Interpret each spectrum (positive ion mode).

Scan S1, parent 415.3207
• Mz:69.0701 intensity:0.077 ann:C5H9+
• Mz:81.0701 intensity:0.232 ann:C6H9+
• Mz:93.0697 intensity:0.131 ann:C7H9+
• Mz:95.0855 intensity:0.241 ann:C7H11+
• Mz:97.1012 intensity:0.134 ann:C7H13+
• Mz:105.0699 intensity:0.156 ann:C8H9+
• Mz:107.0856 intensity:0.197 ann:C8H11+
• Mz:109.1012 intensity:0.194 ann:C8H13+
• Mz:118.0862 intensity:0.840
• Mz:119.0855 intensity:0.196 ann:C9H11+
• Mz:121.1012 intensity:0.158 ann:C9H13+
• Mz:123.1165 intensity:0.089 ann:C9H15+
• Mz:133.1011 intensity:0.171 ann:C10H13+
• Mz:135.1167 intensity:0.168 ann:C10H15+
• Mz:145.1012 intensity:0.176 ann:C11H13+
• Mz:147.1166 intensity:0.188 ann:C11H15+
• Mz:149.1323 intensity:0.115 ann:C11H17+
• Mz:157.1013 intensity:0.097 ann:C12H13+
• Mz:159.1169 intensity:0.229 ann:C12H15+
• Mz:161.1326 intensity:0.170 ann:C12H17+
• Mz:171.1170 intensity:0.077 ann:C13H15+
• Mz:173.1326 intensity:0.123 ann:C13H17+
• Mz:175.1482 intensity:0.080 ann:C13H19+
• Mz:187.1477 intensity:0.085 ann:C14H19+
• Mz:199.1475 intensity:0.112 ann:C15H19+
• Mz:201.1638 intensity:0.094 ann:C15H21+
• Mz:213.1637 intensity:0.179 ann:C16H21+
• Mz:215.1796 intensity:0.112 ann:C16H23+
• Mz:227.1792 intensity:0.091 ann:C17H23+
• Mz:241.1947 intensity:0.132 ann:C18H25+
• Mz:255.2102 intensity:0.144 ann:C19H27+
• Mz:357.2786 intensity:0.093 ann:C24H37O2+ (C3H6O lost)
• Mz:396.2979 intensity:0.083
• Mz:397.3098 intensity:1.000 ann:C27H41O2+ (H2O lost)
• Mz:398.3128 intensity:0.308
• Mz:415.3210 intensity:0.347 ann:C27H43O3+ (precursor)
What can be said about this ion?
[M+H-2H2O]+ of C27H46O5; probably trihydroxycholestanoic acid, CC(CCCC(C)C1CCC2C3C(O)CC4CC(O)CCC4(C)C3CC(O)C12C)C(=O)O or a near isomer. (p = 0.81). RT 4.4 min.
Ranked candidates for C27H46O5 [M+H-2H2O]+: trihydroxycholestanoic acid, CC(CCCC(C)C1CCC2C3C(O)CC4CC(O)CCC4(C)C3CC(O)C12C)C(=O)O: 20%; CC(CCCC(C)C1CC(O)C2C3C(O)CC4CC(O)CCC4(C)C3CCC12C)C(=O)O: 6%; CCC1C(O)C2C(CC(O)C3(C)C(C(C)CC(C)C(=O)O)CCC23)C2(C)CCC(O)CC12: 4%; something else: 70%

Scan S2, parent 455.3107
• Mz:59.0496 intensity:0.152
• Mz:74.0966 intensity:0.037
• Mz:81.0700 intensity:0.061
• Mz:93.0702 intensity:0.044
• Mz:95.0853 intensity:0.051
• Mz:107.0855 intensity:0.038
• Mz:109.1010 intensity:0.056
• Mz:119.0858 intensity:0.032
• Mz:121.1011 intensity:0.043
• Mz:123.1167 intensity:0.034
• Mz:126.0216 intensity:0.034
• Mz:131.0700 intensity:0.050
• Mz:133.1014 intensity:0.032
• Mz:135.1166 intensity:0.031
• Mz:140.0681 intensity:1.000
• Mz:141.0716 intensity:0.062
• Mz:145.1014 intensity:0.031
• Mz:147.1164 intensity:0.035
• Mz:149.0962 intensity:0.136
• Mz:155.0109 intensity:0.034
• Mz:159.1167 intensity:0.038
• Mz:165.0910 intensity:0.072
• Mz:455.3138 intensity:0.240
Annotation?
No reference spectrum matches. No confident formula. By mass alone: 109.1010 C8H13+, 95.0853 C7H11+, 81.0700 C6H9+, 59.0496 C3H7O+. RT 4.6 min.

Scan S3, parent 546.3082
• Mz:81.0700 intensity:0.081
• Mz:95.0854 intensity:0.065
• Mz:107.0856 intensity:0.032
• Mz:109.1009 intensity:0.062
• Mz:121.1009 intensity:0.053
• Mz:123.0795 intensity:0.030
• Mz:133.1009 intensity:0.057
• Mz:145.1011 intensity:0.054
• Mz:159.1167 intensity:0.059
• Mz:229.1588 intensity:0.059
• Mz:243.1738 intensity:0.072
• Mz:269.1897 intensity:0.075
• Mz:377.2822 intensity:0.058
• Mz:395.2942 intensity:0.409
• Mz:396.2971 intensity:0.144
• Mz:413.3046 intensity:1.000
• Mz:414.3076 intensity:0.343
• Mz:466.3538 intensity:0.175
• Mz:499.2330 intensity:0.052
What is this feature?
Tentative composition C27H48NO8S+. This scan alone may not settle the call. RT 4.6 min.

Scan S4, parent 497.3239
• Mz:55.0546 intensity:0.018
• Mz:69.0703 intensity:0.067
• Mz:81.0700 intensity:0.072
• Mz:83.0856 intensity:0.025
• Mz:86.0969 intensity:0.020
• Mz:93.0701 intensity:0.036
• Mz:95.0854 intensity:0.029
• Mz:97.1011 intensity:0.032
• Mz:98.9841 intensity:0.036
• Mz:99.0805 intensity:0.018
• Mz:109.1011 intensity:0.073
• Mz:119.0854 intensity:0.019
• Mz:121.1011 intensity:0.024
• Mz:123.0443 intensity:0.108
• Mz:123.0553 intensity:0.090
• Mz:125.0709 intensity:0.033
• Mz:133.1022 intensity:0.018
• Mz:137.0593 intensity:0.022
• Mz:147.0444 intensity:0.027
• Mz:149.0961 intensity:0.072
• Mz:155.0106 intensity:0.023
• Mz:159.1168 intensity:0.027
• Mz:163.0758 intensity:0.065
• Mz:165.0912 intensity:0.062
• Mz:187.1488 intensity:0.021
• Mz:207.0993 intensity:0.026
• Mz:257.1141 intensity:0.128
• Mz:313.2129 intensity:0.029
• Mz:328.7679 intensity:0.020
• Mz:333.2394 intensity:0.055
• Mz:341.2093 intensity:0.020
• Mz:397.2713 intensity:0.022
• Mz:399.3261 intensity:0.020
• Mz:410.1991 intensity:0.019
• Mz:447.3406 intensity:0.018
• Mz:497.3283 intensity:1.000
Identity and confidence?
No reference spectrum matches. No confident formula. By mass alone: 159.1168 C12H15+, 133.1022 C10H13+, 121.1011 C9H13+, 119.0854 C9H11+, 109.1011 C8H13+, 97.1011 C7H13+, 95.0854 C7H11+, 93.0701 C7H9+, 86.0969 C5H12N+, 83.0856 C6H11+, 81.0700 C6H9+, 69.0703 C5H9+, 55.0546 C4H7+. Often a marker: 86.0969 (leucine or isoleucine immonium); isomers are possible. RT 4.7 min.

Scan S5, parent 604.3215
• Mz:140.0681 intensity:0.055 ann:C5H11NNaO2+
• Mz:214.0473 intensity:1.000 ann:C10H9NNaO3+
• Mz:215.0507 intensity:0.095
• Mz:413.2654 intensity:0.058 ann:C24H38NaO4+
• Mz:604.3231 intensity:0.259 ann:C34H47NNaO7+ (precursor)
What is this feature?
Ion C34H47NNaO7+, likely [M+Na]+ of C34H47NO7; structure open. This scan alone may not settle the call. (p = 0.76). RT 4.8 min.
Ranked candidates for C34H47NO7 [M+Na]+: CC(CCC(=O)O)C1CCC2C3C(O)CC4CC(OC(=O)CC5C(=O)Nc6ccccc65)CCC4(C)C3CC(O)C12C (in silico): 12%; something else: 88%

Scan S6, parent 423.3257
• Mz:81.0700 intensity:0.043 ann:C6H9+
• Mz:93.0699 intensity:0.044 ann:C7H9+
• Mz:95.0855 intensity:0.049 ann:C7H11+
• Mz:105.0697 intensity:0.035
• Mz:107.0855 intensity:0.036
• Mz:109.1012 intensity:0.068 ann:C8H13+
• Mz:119.0855 intensity:0.034
• Mz:121.1011 intensity:0.051 ann:C9H13+
• Mz:125.0962 intensity:0.039
• Mz:133.1011 intensity:0.126 ann:C10H13+
• Mz:147.1168 intensity:0.038
• Mz:149.0961 intensity:1.000 ann:C10H13O+
• Mz:150.0994 intensity:0.120
• Mz:159.1168 intensity:0.060 ann:C12H15+
• Mz:189.1272 intensity:0.511 ann:C13H17O+
• Mz:190.1308 intensity:0.070
• Mz:201.1638 intensity:0.061 ann:C15H21+
• Mz:219.1743 intensity:0.033
• Mz:423.3261 intensity:0.033 ann:C29H43O2+ (precursor)
What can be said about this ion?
Tentative composition C29H43O2+. (p = 0.84). RT 4.8 min.

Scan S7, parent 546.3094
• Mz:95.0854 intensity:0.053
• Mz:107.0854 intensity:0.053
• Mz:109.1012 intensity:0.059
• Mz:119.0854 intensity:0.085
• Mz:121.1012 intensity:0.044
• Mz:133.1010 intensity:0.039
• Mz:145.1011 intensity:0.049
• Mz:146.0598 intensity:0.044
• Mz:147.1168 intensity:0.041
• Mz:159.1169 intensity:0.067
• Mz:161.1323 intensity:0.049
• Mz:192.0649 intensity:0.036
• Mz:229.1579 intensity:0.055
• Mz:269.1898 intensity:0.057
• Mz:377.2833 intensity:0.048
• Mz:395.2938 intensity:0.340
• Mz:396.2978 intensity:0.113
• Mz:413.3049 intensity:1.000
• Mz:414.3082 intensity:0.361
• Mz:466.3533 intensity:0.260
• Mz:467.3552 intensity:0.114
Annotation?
Tentative composition C27H48NO8S+. This scan alone may not settle the call. RT 4.8 min.

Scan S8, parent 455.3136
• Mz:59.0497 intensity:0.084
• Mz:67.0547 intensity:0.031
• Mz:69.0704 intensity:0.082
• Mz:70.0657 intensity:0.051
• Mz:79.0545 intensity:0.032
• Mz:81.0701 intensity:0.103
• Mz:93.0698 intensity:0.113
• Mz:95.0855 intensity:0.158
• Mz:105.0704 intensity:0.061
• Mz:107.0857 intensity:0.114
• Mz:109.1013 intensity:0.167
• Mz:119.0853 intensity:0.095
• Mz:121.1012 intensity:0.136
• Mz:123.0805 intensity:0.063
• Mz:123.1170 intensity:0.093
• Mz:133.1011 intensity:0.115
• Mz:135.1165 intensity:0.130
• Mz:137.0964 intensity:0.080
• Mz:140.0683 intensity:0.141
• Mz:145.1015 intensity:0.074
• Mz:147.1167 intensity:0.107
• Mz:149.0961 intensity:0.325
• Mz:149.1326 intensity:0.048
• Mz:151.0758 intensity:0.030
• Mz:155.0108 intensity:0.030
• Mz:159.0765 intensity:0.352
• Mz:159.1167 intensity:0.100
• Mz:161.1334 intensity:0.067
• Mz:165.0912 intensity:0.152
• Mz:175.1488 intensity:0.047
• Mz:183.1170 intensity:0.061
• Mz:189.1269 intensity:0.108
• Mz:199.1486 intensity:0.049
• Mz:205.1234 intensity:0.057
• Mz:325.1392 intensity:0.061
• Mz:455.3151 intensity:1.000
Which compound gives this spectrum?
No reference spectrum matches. Candidate ion formulas, none certain: C24H43N2O6+ 0.22. By mass alone: 161.1334 C12H17+, 159.1167 C12H15+, 149.1326 C11H17+, 147.1167 C11H15+, 145.1015 C11H13+, 135.1165 C10H15+, 133.1011 C10H13+, 123.1170 C9H15+, 121.1012 C9H13+, 119.0853 C9H11+, 109.1013 C8H13+, 107.0857 C8H11+, 105.0704 C8H9+, 95.0855 C7H11+, 93.0698 C7H9+, 81.0701 C6H9+, 79.0545 C6H7+, 70.0657 C4H8N+, 69.0704 C5H9+, 67.0547 C5H7+, 59.0497 C3H7O+. RT 4.9 min.

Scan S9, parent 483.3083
• Mz:67.0546 intensity:0.023 ann:C5H7+
• Mz:69.0703 intensity:0.024 ann:C5H9+
• Mz:71.0857 intensity:0.007 ann:C5H11+
• Mz:81.0701 intensity:0.046 ann:C6H9+
• Mz:83.0855 intensity:0.016 ann:C6H11+
• Mz:84.0807 intensity:0.008
• Mz:88.0393 intensity:0.015
• Mz:90.0550 intensity:0.066
• Mz:93.0699 intensity:0.016 ann:C7H9+
• Mz:95.0856 intensity:0.051 ann:C7H11+
• Mz:107.0855 intensity:0.023 ann:C8H11+
• Mz:109.1013 intensity:0.032 ann:C8H13+
• Mz:119.0854 intensity:0.009 ann:C9H11+
• Mz:121.1010 intensity:0.020 ann:C9H13+
• Mz:123.0438 intensity:0.006
• Mz:123.1165 intensity:0.018 ann:C9H15+
• Mz:133.1010 intensity:0.020 ann:C10H13+
• Mz:135.1165 intensity:0.016 ann:C10H15+
• Mz:140.0680 intensity:0.013
• Mz:147.1163 intensity:0.007 ann:C11H15+
• Mz:149.0964 intensity:0.038 ann:C10H13O+
• Mz:149.1324 intensity:0.008 ann:C11H17+
• Mz:151.0749 intensity:0.013 ann:C9H11O2+
• Mz:155.0100 intensity:0.019
• Mz:184.0725 intensity:0.013
• Mz:277.1767 intensity:0.024 ann:C15H26NaO3+
• Mz:277.2155 intensity:0.007
• Mz:299.2569 intensity:0.055 ann:C18H35O3+
• Mz:333.2397 intensity:0.131 ann:C19H34NaO3+
• Mz:334.2422 intensity:0.037
• Mz:335.2555 intensity:0.023 ann:C19H36NaO3+
• Mz:437.2638 intensity:0.163 ann:C26H38NaO4+ (C2H6O lost)
• Mz:438.2659 intensity:0.053
• Mz:439.3170 intensity:0.014 ann:C27H44NaO3+ (CO2 lost)
• Mz:465.2967 intensity:0.027 ann:C28H42NaO4+ (H2O lost)
• Mz:483.3069 intensity:1.000 ann:C28H44NaO5+ (precursor)
Annotation?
Ion C28H44NaO5+, likely [M+Na]+ of C28H44O5; structure open. (p = 0.73). RT 4.9 min.

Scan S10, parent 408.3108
• Mz:75.0265 intensity:0.090
• Mz:81.0700 intensity:0.040 ann:C6H9+
• Mz:92.0528 intensity:0.048
• Mz:95.0855 intensity:0.055 ann:C7H11+
• Mz:107.0855 intensity:0.051 ann:C8H11+
• Mz:109.1012 intensity:0.036
• Mz:121.1011 intensity:0.044 ann:C9H13+
• Mz:133.1011 intensity:0.042 ann:C10H13+
• Mz:135.1167 intensity:0.076 ann:C10H15+
• Mz:145.1011 intensity:0.038
• Mz:147.1167 intensity:0.056 ann:C11H15+
• Mz:159.1168 intensity:0.056 ann:C12H15+
• Mz:161.1324 intensity:0.055 ann:C12H17+
• Mz:187.1480 intensity:0.032
• Mz:199.1481 intensity:0.035
• Mz:211.1479 intensity:0.035
• Mz:213.1636 intensity:0.089 ann:C16H21+
• Mz:227.1792 intensity:0.041
• Mz:229.1589 intensity:0.031
• Mz:243.2105 intensity:0.315 ann:C18H27+
• Mz:244.2139 intensity:0.061
• Mz:271.2051 intensity:0.031
• Mz:285.2205 intensity:0.039
• Mz:289.2156 intensity:0.037
• Mz:319.2414 intensity:0.098 ann:C24H31+ (H11NO4 lost)
• Mz:337.2521 intensity:0.448 ann:C24H33O+ (H9NO3 lost)
• Mz:338.2555 intensity:0.129
• Mz:355.2631 intensity:1.000 ann:C24H35O2+ (2 H2O + NH3 lost)
• Mz:356.2664 intensity:0.307
• Mz:373.2736 intensity:0.351 ann:C24H37O3+ (H2O + NH3 lost)
• Mz:374.2770 intensity:0.108
• Mz:408.3109 intensity:0.078 ann:C24H42NO4+ (precursor)
Identity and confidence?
[M+NH4]+ of C24H38O4; a weak lead is 7alpha-hydroxy-3-oxo-5beta-cholan-24-oate, CC(CCC(=O)O)C1CCC2C3C(O)CC4CC(=O)CCC4(C)C3CCC12C or something close to it. Likely class: Steroids and steroid derivatives. (p = 0.67). RT 4.9 min.
Ranked candidates for C24H38O4 [M+NH4]+: Apocholic acid, CC(CCC(=O)O)C1CCC2=C3CCC4CC(O)CCC4(C)C3CC(O)C21C: 30%; 7alpha-hydroxy-3-oxo-5beta-cholan-24-oate, CC(CCC(=O)O)C1CCC2C3C(O)CC4CC(=O)CCC4(C)C3CCC12C: 12%; something else: 58%

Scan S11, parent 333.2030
• Mz:57.0703 intensity:0.010 ann:C4H9+
• Mz:58.0655 intensity:0.014
• Mz:67.0546 intensity:0.017 ann:C5H7+
• Mz:69.0701 intensity:0.015 ann:C5H9+
• Mz:81.0700 intensity:0.031 ann:C6H9+
• Mz:83.0856 intensity:0.013 ann:C6H11+
• Mz:91.0542 intensity:0.042 ann:C7H7+
• Mz:93.0699 intensity:0.011 ann:C7H9+
• Mz:95.0855 intensity:0.028 ann:C7H11+
• Mz:107.0854 intensity:0.011 ann:C8H11+
• Mz:109.1012 intensity:0.019 ann:C8H13+
• Mz:121.1009 intensity:0.012 ann:C9H13+
• Mz:123.0440 intensity:0.096 ann:C7H7O2+
• Mz:123.1165 intensity:0.011 ann:C9H15+
• Mz:135.1167 intensity:0.012 ann:C10H15+
• Mz:149.0596 intensity:0.063 ann:C9H9O2+
• Mz:150.0628 intensity:0.009
• Mz:203.0704 intensity:0.015
• Mz:221.0807 intensity:0.033
• Mz:240.2683 intensity:0.020
• Mz:259.1319 intensity:0.009 ann:C14H20NaO3+ (C4H10O lost)
• Mz:277.1428 intensity:0.152 ann:C14H22NaO4+ (C4H8 lost)
• Mz:278.1462 intensity:0.026
• Mz:333.2033 intensity:1.000 ann:C18H30NaO4+ (precursor)
Best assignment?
Tentative composition C18H30NaO4+. Another ion of the same compound would help confirm this. (p = 0.70). RT 5.2 min.

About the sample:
Species: Mus musculus
MS platform: Q Exactive
Study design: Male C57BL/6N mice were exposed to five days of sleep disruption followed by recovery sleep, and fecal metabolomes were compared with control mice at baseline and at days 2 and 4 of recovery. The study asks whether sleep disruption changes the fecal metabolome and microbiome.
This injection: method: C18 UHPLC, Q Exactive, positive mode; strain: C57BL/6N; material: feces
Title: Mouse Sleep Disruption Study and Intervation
